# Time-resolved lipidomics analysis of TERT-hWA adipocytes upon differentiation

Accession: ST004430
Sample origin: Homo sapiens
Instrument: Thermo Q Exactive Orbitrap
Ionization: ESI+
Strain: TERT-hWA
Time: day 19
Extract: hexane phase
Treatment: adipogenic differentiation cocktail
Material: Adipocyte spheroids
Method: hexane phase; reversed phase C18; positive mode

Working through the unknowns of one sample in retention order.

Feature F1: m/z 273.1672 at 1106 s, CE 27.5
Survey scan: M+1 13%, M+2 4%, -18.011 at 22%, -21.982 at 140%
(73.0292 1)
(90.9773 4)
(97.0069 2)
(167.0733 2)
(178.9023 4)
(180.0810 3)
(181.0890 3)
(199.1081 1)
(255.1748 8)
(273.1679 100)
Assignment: Composition C12H26NaO5+; not identified further. Another ion of the same compound would help confirm this.

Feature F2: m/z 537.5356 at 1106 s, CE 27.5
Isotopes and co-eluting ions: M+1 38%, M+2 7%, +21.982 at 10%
(66.0568 9)
(97.0085 3)
(167.0556 3)
(281.2955 30) <C18H37N2+>
(282.2796 100) <C18H36NO+>
(299.0625 7)
(299.3061 32) <C18H39N2O+>
(300.0624 6)
Assignment: Best ion formula, uncertain: C34H69N2O2+. The call may need more than this one scan.
Candidates for C34H68N2O2 [M+H]+, with the chance of each: 0.48 N-[2-(hexadecanoylamino)ethyl]hexadecanamide, CCCCCCCCCCCCCCCC(=O)NCCNC(=O)CCCCCCCCCCCCCCC | 0.52 something else

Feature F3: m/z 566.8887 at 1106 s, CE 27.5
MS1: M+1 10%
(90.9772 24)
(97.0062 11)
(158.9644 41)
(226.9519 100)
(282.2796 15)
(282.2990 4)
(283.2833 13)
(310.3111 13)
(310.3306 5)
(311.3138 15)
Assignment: Likely salt cluster ion: C8O8F12Na5+.

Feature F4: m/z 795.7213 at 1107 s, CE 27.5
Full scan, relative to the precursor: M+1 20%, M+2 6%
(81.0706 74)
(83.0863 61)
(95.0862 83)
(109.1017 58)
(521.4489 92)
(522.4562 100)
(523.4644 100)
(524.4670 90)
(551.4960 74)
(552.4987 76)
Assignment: Low-mass fragments fit 109.1017 C8H13+, 95.0862 C7H11+, 83.0863 C6H11+, 81.0706 C6H9+. No confident formula. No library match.

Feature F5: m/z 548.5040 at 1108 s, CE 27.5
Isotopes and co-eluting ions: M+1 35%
(57.0707 8) <C4H9+>
(71.0863 5) <C5H11+>
(85.1019 4) <C6H13+>
(97.0056 5)
(107.0497 98) <C7H7O+>
(149.0601 100) <C9H9O2+>
(163.1120 11) <C11H15O+>
(167.0706 25) <C9H11O3+>
(205.1228 5) <C13H17O2+>
(227.1281 11)
Assignment: [M+NH4]+ of C35H62O3; probably Irganox 1076, CCCCCCCCCCCCCCCCCCOC(=O)CCc1cc(C(C)(C)C)c(O)c(C(C)(C)C)c1 or a near isomer. Likely class: Fatty Acyls.
Candidates for C35H62O3 [M+NH4]+, with the chance of each: 0.83 Irganox 1076, CCCCCCCCCCCCCCCCCCOC(=O)CCc1cc(C(C)(C)C)c(O)c(C(C)(C)C)c1 | 0.17 something else

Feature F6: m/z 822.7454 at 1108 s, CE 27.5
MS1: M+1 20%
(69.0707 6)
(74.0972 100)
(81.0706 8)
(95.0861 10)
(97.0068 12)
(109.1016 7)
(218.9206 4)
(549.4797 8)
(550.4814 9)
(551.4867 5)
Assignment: Low-mass fragments fit 109.1016 C8H13+, 95.0861 C7H11+, 81.0706 C6H9+, 74.0972 C4H12N+, 69.0707 C5H9+. No confident formula. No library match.

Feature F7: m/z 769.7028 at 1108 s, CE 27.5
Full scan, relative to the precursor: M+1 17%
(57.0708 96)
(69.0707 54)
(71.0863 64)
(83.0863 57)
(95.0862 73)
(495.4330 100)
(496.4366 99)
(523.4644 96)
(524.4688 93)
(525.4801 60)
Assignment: Low-mass fragments fit 95.0862 C7H11+, 83.0863 C6H11+, 71.0863 C5H11+, 69.0707 C5H9+. No confident formula. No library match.

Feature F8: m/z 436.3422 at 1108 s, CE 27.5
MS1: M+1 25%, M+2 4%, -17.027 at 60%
(57.0708 23) <C4H9+>
(71.0863 31) <C5H11+>
(89.0603 13)
(96.9223 19)
(97.0070 20)
(149.0236 100) <C8H5O3+>
(164.9209 11)
(167.0344 25) <C8H7O4+>
(209.0811 18) <C11H13O4+>
(232.9081 21)
Assignment: Tentatively Diisononyl phthalate, CC(C)CCCCCCOC(=O)c1ccccc1C(=O)OCCCCCCC(C)C or a related isomer (C26H42O4, [M+NH4]+).
Candidates for C26H42O4 [M+NH4]+, with the chance of each: 0.33 Diisononyl phthalate, CC(C)CCCCCCOC(=O)c1ccccc1C(=O)OCCCCCCC(C)C | 0.05 Dinonyl phthalate, CCCCCCCCCOC(=O)c1ccccc1C(=O)OCCCCCCCCC | 0.03 Octyl decyl phthalate, CCCCCCCCCCOC(=O)c1ccccc1C(=O)OCCCCCCCC | 0.59 something else

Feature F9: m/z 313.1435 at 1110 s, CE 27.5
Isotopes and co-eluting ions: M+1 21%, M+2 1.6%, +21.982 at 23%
(57.0707 4)
(59.0500 4) <C3H7O+>
(91.0549 100) <C7H7+>
(149.0236 30) <C8H5O3+ (loss of C11H16O)>
(159.0208 13)
(191.0706 4)
(209.0812 6) <C11H13O4+ (loss of C8H8)>
(215.0835 10)
(219.0786 3)
(275.1411 6)
Assignment: [M+H]+ of C19H20O4; probably Benzyl butyl phthalate, CCCCOC(=O)c1ccccc1C(=O)OCc1ccccc1 or a near isomer.
Candidates for C19H20O4 [M+H]+, with the chance of each: 0.83 Benzyl butyl phthalate, CCCCOC(=O)c1ccccc1C(=O)OCc1ccccc1 | 0.17 something else

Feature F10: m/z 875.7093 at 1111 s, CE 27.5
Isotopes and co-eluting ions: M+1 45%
(74.0972 10)
(95.0861 7) <C7H11+>
(121.1016 6) <C9H13+>
(569.4532 6)
(575.5060 7) <C37H67O4+>
(593.4540 11)
(597.4874 8) <C37H66NaO4+>
(599.5040 10)
(621.4860 16) <C39H66NaO4+>
(875.7101 100) <C55H96NaO6+ (precursor)>
Assignment: Likely formula C55H96O6 ([M+Na]+, ion C55H96NaO6+). Likely class: Glycerolipids. This scan alone may not settle the call.

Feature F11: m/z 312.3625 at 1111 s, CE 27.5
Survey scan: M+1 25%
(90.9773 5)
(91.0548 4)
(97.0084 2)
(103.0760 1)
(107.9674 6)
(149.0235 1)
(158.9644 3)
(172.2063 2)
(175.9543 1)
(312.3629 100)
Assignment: Best ion formula, uncertain: C21H46N+. The call may need more than this one scan.

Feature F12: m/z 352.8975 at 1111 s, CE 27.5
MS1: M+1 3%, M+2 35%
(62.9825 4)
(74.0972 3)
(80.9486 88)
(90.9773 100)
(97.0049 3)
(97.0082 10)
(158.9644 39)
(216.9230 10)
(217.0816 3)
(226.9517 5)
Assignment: Reads as inorganic or metal-containing ion.

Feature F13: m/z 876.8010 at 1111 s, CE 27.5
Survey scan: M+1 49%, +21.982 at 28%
(74.0972 5)
(81.0707 4) <C6H9+>
(95.0861 5) <C7H11+>
(97.0071 8)
(102.1283 100)
(216.9235 6)
(570.4595 4)
(598.4921 5)
(600.5088 6)
(622.4898 10)
Assignment: Best ion formula, uncertain: C55H106NO6+. This scan alone may not settle the call.

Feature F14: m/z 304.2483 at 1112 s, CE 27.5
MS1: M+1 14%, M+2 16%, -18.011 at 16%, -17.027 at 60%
(69.0707 23) <C5H9+>
(71.0500 4) <C4H7O+ (*C(=O)C(C)C)>
(82.9456 4)
(97.0067 6)
(99.0449 2)
(111.1174 100) <C8H15+ (loss of C8H19NO4)>
(113.0602 3)
(199.1696 9) <C12H23O2+ (loss of C4H11NO2)>
(203.1285 3)
(212.2379 3)
Assignment: Likely 2,2,4-Trimethyl-1,3-pentadienol diisobutyrate, CC(C)C(=O)OCC(C)(C)C(OC(=O)C(C)C)C(C)C (C16H30O4, [M+NH4]+).
Candidates for C16H30O4 [M+NH4]+, with the chance of each: 0.88 2,2,4-Trimethyl-1,3-pentadienol diisobutyrate, CC(C)C(=O)OCC(C)(C)C(OC(=O)C(C)C)C(C)C | 0.04 (3-butanoyloxy-2,2,4-trimethylpentyl) butanoate, CCCC(=O)OCC(C)(C)C(OC(=O)CCC)C(C)C | 0.08 something else

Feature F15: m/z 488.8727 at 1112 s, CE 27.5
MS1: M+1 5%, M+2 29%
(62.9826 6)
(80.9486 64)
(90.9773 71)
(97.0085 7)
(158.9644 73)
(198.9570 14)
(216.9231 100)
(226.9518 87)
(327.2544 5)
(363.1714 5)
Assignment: Reads as inorganic or metal-containing ion.

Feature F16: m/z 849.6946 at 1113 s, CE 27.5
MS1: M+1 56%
(74.0972 6)
(81.0706 6) <C6H9+>
(95.0862 6) <C7H11+>
(547.4731 7)
(569.4555 8) <C35H62NaO4+>
(571.4719 7) <C35H64NaO4+>
(573.4891 12)
(593.4553 7) <C37H62NaO4+>
(595.4709 21) <C37H64NaO4+>
(849.6955 100) <C53H94NaO6+ (precursor)>
Assignment: Best ion formula, uncertain: C53H94NaO6+.

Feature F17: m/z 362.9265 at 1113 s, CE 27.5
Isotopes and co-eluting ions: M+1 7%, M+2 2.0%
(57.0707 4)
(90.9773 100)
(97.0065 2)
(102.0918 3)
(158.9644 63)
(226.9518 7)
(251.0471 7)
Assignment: Likely salt cluster ion: C5H5O10Na6+.

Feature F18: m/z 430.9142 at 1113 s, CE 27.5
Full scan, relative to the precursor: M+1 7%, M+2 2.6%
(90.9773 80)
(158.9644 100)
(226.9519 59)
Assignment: Likely salt cluster ion: C6H6O12Na7+.

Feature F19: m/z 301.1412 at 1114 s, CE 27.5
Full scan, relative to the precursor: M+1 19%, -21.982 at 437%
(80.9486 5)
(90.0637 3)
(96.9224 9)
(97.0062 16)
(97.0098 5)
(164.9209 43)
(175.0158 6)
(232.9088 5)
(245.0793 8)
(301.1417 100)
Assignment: Best ion formula, uncertain: C16H22NaO4+. This scan alone may not settle the call.

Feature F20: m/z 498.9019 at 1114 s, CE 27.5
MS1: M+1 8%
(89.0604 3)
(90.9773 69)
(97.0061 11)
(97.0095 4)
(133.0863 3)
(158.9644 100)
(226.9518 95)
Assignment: Likely salt cluster ion: C7H3O10F6Na6+.

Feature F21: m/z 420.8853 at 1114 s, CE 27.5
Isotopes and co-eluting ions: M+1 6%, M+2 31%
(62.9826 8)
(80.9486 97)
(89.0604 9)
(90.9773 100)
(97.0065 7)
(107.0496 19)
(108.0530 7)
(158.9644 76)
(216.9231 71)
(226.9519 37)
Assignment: Reads as inorganic or metal-containing ion.

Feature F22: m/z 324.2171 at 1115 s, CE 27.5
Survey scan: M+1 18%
(57.0708 60) <C4H9+>
(59.0500 32) <C3H7O+>
(89.0604 77)
(97.0086 28)
(101.0604 52) <C5H9O2+>
(101.0967 63) <C6H13O+>
(133.0863 27)
(145.1227 55) <C8H17O2+ (loss of C10H13NO2)>
(149.0236 100) <C8H5O3+ (loss of C10H25NO)>
(149.1175 35) <C7H17O3+ (loss of C11H13NO)>
Assignment: Tentatively Dipentyl phthalate, CCCCCOC(=O)c1ccccc1C(=O)OCCCCC or a related isomer (C18H26O4, [M+NH4]+).

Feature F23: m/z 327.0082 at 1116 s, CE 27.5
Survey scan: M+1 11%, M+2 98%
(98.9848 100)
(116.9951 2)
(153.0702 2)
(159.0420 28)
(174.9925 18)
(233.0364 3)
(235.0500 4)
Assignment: Best ion formula, uncertain: C9H19Cl3O4P+.

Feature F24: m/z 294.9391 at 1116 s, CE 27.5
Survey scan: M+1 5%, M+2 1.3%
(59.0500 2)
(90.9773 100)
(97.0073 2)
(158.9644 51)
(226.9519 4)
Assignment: Reads as inorganic or metal-containing ion.

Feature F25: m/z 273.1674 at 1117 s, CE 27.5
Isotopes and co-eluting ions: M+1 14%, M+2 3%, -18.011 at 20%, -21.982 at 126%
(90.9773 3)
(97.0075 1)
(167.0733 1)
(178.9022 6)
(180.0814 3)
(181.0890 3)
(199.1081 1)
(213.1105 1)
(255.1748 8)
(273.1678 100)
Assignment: Composition C12H26NaO5+; not identified further. Another ion of the same compound would help confirm this.

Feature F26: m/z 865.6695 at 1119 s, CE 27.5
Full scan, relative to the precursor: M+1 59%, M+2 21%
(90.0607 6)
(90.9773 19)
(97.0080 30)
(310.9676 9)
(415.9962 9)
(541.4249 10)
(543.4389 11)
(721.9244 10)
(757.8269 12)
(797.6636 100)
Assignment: Composition C53H94KO6+; not identified further. Another ion of the same compound would help confirm this.

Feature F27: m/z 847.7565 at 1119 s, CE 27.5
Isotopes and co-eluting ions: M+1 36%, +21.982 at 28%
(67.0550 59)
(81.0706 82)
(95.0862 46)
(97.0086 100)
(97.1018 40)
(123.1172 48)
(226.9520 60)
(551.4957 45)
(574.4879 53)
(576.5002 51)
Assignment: Low-mass fragments fit 123.1172 C9H15+, 97.1018 C7H13+, 95.0862 C7H11+, 81.0706 C6H9+, 67.0550 C5H7+. No confident formula. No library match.

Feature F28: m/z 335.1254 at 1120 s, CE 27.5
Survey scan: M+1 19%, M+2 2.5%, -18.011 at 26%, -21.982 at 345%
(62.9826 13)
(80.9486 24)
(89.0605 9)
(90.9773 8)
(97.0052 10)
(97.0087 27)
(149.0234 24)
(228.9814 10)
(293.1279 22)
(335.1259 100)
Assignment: Composition C19H20NaO4+; not identified further. Another ion of the same compound would help confirm this.

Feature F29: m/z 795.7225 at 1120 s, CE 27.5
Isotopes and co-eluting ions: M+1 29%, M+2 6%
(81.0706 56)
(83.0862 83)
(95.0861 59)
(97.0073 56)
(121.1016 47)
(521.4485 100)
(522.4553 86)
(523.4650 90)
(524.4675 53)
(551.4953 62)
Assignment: Low-mass fragments fit 121.1016 C9H13+, 95.0861 C7H11+, 83.0862 C6H11+, 81.0706 C6H9+. No confident formula. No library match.

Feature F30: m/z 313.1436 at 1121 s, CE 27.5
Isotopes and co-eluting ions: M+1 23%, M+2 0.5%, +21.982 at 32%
(57.0707 4) <C4H9+>
(59.0500 3)
(91.0549 100) <C7H7+>
(149.0236 29) <C8H5O3+ (loss of C11H16O)>
(159.0208 14)
(191.0706 5) <C11H11O3+ (loss of C8H10O)>
(209.0812 6) <C11H13O4+ (loss of C8H8)>
(215.0835 11)
(219.0785 3)
(275.1410 5)
Assignment: [M+H]+ of C19H20O4; probably Benzyl butyl phthalate, CCCCOC(=O)c1ccccc1C(=O)OCc1ccccc1 or a near isomer. Likely class: Benzene and substituted derivatives.
Candidates for C19H20O4 [M+H]+, with the chance of each: 0.83 Benzyl butyl phthalate, CCCCOC(=O)c1ccccc1C(=O)OCc1ccccc1 | 0.17 something else

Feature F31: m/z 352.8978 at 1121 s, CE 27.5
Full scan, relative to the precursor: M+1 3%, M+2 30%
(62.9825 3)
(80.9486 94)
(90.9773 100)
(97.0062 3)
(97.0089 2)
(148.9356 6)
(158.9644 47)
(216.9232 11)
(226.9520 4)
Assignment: Reads as inorganic or metal-containing ion.

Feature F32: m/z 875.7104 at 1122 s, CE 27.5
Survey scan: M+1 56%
(81.0706 6) <C6H9+>
(95.0861 5) <C7H11+>
(121.1017 4) <C9H13+>
(311.2590 4) <C19H35O3+>
(547.4725 5) <C33H64NaO4+>
(569.4556 6) <C35H62NaO4+>
(597.4871 5) <C37H66NaO4+>
(599.5045 6)
(621.4865 15) <C39H66NaO4+>
(875.7104 100) <C55H96NaO6+ (precursor)>
Assignment: Likely formula C55H96O6 ([M+Na]+, ion C55H96NaO6+). Likely class: Glycerolipids. This scan alone may not settle the call.

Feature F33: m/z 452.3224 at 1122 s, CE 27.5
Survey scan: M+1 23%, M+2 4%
(89.0604 100) <C4H9O2+>
(133.0863 58) <C6H13O3+>
(145.1226 48) <C8H17O2+ (*CCOCCOCCCC)>
(149.1176 14) <C7H17O3+>
(155.0705 58) <C8H11O3+>
(163.1332 83) <C8H19O3+ (*OCCOCCOCCCC)>
(217.1071 27) <C10H17O5+>
(239.1493 28) <C10H23O6+>
(255.1590 16)
(317.1963 29)
Assignment: Likely Bis[2-(2-butoxyethoxy)ethyl] hexandioate, CCCCOCCOCCOC(=O)CCCCC(=O)OCCOCCOCCCC (C22H42O8, [M+NH4]+).
Candidates for C22H42O8 [M+NH4]+, with the chance of each: 0.72 Bis[2-(2-butoxyethoxy)ethyl] hexandioate, CCCCOCCOCCOC(=O)CCCCC(=O)OCCOCCOCCCC | 0.28 something else

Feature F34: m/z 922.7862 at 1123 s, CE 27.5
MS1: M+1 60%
(81.0706 50) <C6H9+>
(83.0863 32) <C6H11+>
(90.9775 29)
(95.0861 45) <C7H11+>
(97.0059 47)
(135.1171 33) <C10H15+>
(145.1009 30) <C11H13+>
(158.9641 32)
(226.9522 100)
(242.9256 38)
Assignment: Best ion formula, uncertain: C59H104NO6+. Likely class: Glycerolipids.
